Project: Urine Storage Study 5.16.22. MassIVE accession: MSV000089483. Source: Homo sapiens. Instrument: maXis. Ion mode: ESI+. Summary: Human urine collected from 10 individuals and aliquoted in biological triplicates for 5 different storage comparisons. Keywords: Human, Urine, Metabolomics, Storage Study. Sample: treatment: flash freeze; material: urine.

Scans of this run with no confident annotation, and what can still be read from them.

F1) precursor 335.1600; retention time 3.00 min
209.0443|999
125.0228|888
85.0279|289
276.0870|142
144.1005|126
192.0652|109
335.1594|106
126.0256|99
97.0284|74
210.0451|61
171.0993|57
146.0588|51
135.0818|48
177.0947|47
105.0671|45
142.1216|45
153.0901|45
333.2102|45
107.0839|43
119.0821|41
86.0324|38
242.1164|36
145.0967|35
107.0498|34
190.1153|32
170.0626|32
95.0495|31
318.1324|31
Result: Best ion formula, uncertain: C17H23N2O5+.
Ranked candidates for C17H22N2O5 [M+H]+: C[N+](C)(C)CC(CC(=O)[O-])OC(=O)c1ccc(Cn2cccc2)o1 (in silico) (16%); other (84%)
Peak formulas, by exact mass: 85.0279: C4H5O2+; 97.0284: C5H5O2+; 125.0228: C6H5O3+; 142.1216: C8H16NO+; 144.1005: C7H14NO2+; 146.0588: C9H8NO+; 153.0901: C9H13O2+; 192.0652: C10H10NO3+; 209.0443: C10H9O5+; 335.1594: C17H23N2O5+ (precursor)

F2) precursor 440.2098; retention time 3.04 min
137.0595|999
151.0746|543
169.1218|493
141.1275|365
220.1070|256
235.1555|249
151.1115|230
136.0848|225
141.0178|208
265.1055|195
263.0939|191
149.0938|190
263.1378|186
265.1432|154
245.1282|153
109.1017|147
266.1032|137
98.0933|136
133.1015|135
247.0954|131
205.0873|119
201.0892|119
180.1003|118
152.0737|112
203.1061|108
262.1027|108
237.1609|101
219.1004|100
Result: Low-mass fragments fit 169.1218 C10H17O2+, 151.1115 C10H15O+, 141.1275 C9H17O+.

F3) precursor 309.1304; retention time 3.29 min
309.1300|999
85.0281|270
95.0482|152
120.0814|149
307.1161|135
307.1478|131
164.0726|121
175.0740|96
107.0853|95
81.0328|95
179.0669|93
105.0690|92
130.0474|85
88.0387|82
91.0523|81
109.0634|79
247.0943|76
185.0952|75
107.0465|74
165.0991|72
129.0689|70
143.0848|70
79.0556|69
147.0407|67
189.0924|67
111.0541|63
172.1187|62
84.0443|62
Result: Low-mass fragments fit 143.0848 C11H11+, 129.0689 C10H9+, 111.0541 C5H7N2O+, 107.0853 C8H11+, 105.0690 C8H9+, 88.0387 C3H6NO2+, 85.0281 C4H5O2+, 84.0443 C4H6NO+. Commonly read as 84.0443 (glutamate or glutamine fragment), though other structures fit.

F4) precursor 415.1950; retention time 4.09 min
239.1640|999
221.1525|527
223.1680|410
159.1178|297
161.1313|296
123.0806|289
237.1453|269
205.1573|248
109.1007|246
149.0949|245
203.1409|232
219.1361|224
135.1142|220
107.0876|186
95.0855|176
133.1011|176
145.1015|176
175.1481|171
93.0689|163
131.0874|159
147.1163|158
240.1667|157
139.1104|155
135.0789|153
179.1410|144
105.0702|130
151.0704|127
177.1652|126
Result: Best ion formula, uncertain: C20H31O9+.
Peak formulas, by exact mass: 93.0689: C7H9+; 95.0855: C7H11+; 105.0702: C8H9+; 109.1007: C8H13+; 123.0806: C8H11O+; 133.1011: C10H13+; 135.0789: C9H11O+; 139.1104: C9H15O+; 147.1163: C11H15+; 149.0949: C10H13O+; 161.1313: C12H17+; 175.1481: C13H19+; 179.1410: C12H19O+; 203.1409: C14H19O+; 205.1573: C14H21O+; 219.1361: C14H19O2+; 221.1525: C14H21O2+; 223.1680: C14H23O2+; 239.1640: C14H23O3+

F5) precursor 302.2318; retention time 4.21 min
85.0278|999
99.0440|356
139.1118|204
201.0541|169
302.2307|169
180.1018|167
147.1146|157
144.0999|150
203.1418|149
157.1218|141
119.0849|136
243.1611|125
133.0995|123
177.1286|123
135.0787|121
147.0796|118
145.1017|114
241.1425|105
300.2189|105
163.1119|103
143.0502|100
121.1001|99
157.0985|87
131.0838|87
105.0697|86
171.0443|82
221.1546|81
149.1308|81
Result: Best ion formula, uncertain: C16H32NO4+.
Peak formulas, by exact mass: 85.0278: C4H5O2+; 99.0440: C5H7O2+; 105.0697: C8H9+; 119.0849: C9H11+; 121.1001: C9H13+; 131.0838: C10H11+; 133.0995: C10H13+; 139.1118: C9H15O+; 147.0796: C10H11O+; 149.1308: C11H17+; 157.1218: C9H17O2+; 203.1418: C14H19O+ (C2H13NO3 lost); 302.2307: C16H32NO4+ (precursor)

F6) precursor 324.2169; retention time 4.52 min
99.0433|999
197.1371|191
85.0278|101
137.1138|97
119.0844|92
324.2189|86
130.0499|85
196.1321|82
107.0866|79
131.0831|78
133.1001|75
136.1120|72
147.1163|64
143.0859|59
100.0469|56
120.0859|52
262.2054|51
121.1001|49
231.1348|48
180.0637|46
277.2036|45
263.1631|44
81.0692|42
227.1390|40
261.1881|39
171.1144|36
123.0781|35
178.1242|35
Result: Best ion formula, uncertain: C18H30NO4+.
Peak formulas, by exact mass: 81.0692: C6H9+; 85.0278: C4H5O2+; 99.0433: C5H7O2+; 119.0844: C9H11+; 121.1001: C9H13+; 130.0499: C5H8NO3+; 133.1001: C10H13+; 136.1120: C9H14N+; 147.1163: C11H15+; 180.0637: C9H10NO3+; 196.1321: C11H18NO2+; 263.1631: C16H23O3+ (C2H7NO lost); 324.2189: C18H30NO4+ (precursor)

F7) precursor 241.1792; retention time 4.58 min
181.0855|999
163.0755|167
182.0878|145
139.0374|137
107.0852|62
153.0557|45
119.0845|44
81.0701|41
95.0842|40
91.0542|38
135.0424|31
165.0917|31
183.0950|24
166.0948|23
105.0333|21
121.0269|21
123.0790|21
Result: Best ion formula, uncertain: C14H25O3+. The call may need more than this one scan. Some main peaks are unassigned, so the spectrum may be mixed.

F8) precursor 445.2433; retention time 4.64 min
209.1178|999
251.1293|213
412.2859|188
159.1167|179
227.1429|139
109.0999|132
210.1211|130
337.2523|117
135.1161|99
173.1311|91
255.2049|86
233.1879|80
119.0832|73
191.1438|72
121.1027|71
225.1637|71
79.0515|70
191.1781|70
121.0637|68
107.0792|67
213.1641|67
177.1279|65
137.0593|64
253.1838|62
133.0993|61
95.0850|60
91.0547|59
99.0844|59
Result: Low-mass fragments fit 173.1311 C13H17+, 159.1167 C12H15+, 135.1161 C10H15+, 109.0999 C8H13+, 95.0850 C7H11+.

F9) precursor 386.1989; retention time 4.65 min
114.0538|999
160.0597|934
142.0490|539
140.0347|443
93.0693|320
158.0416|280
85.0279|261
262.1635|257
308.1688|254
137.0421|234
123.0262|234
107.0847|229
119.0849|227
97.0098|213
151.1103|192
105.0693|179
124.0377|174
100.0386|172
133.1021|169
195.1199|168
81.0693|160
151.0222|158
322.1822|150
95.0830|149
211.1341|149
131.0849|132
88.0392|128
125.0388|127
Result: Best ion formula, uncertain: C19H32NO5S+.
Peak formulas, by exact mass: 81.0693: C6H9+; 85.0279: C4H5O2+; 88.0392: C3H6NO2+; 93.0693: C7H9+; 97.0098: C5H5S+; 100.0386: C4H6NO2+; 105.0693: C8H9+; 107.0847: C8H11+; 114.0538: C5H8NO2+; 119.0849: C9H11+; 123.0262: C7H7S+; 124.0377: C6H6NO2+; 131.0849: C10H11+; 137.0421: C8H9S+; 142.0490: C6H8NO3+; 151.1103: C10H15O+; 160.0597: C6H10NO4+; 195.1199: C12H19S+; 211.1341: C15H17N+•; 262.1635: C12H24NO5+; 322.1822: C18H28NO2S+ (CH2O2 + H2O lost)

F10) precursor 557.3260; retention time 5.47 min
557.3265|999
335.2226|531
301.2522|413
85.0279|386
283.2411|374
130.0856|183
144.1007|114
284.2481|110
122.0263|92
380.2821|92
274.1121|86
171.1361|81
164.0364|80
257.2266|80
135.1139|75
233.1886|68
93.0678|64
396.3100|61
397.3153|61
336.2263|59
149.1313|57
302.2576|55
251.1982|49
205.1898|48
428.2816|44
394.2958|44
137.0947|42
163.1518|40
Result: Low-mass fragments fit 149.1313 C11H17+, 85.0279 C4H5O2+.

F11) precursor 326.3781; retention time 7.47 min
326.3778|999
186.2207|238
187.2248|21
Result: Likely Didecyl-dimethylammonium, CCCCCCCCCC[N+](C)(C)CCCCCCCCCC or a close isomer (C22H48N, [M]+). Likely class: Organonitrogen compounds. A better scan would help confirm this.
Ranked candidates for C22H48N [M]+: Didecyl-dimethylammonium, CCCCCCCCCC[N+](C)(C)CCCCCCCCCC (89%); other (11%)
Peak formulas, by exact mass: 186.2207: C12H28N+; 326.3778: C22H48N+ (precursor)

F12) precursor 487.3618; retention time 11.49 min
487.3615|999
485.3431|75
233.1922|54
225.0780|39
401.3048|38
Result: Best ion formula, uncertain: C27H51O7+.
